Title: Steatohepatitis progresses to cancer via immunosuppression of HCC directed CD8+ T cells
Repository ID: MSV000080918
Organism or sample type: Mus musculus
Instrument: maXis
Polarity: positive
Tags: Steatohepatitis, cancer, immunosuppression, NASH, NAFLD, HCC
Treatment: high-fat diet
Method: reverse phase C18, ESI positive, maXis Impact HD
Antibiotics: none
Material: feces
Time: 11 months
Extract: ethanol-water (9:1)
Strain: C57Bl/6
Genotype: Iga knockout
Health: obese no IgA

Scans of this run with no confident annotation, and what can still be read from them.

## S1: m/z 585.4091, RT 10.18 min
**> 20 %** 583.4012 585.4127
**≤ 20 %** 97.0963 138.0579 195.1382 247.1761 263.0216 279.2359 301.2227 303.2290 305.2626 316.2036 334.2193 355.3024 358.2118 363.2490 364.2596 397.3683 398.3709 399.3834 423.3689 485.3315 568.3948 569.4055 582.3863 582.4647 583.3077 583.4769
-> Unassigned.

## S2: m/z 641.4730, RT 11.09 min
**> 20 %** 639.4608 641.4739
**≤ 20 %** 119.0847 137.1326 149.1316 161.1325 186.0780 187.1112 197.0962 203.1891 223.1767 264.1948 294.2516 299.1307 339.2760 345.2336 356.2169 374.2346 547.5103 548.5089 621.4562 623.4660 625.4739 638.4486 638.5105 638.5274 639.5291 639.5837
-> Small ions: 161.1325 C12H17+, 149.1316 C11H17+, 137.1326 C10H17+, 119.0847 C9H11+. Formula candidates: C35H65N2O8+ (score 0.41, explains 50%).

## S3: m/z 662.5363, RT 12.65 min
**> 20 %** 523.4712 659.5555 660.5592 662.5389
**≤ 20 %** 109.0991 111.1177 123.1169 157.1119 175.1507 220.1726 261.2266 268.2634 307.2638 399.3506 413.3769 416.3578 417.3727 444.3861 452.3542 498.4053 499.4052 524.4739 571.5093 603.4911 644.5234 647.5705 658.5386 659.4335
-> Tentative composition C40H72NO6+.

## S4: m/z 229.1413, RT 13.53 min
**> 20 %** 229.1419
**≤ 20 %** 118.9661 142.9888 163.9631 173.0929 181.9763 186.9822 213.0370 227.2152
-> Tentative composition C10H22NaO4+.

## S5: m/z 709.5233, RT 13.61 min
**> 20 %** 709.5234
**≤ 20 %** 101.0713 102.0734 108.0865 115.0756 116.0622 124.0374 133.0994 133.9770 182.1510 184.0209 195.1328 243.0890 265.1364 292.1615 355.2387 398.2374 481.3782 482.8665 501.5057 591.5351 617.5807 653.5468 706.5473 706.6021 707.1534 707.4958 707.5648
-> Small ions: 115.0756 C6H11O2+, 101.0713 C4H9N2O+.

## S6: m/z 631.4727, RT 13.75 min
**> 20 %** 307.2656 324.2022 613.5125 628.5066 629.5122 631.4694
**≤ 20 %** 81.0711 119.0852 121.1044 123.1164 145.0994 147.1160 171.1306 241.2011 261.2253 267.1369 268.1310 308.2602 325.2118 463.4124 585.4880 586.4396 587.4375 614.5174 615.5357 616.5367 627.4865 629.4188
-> Small ions: 147.1160 C11H15+, 123.1164 C9H15+, 119.0852 C9H11+.
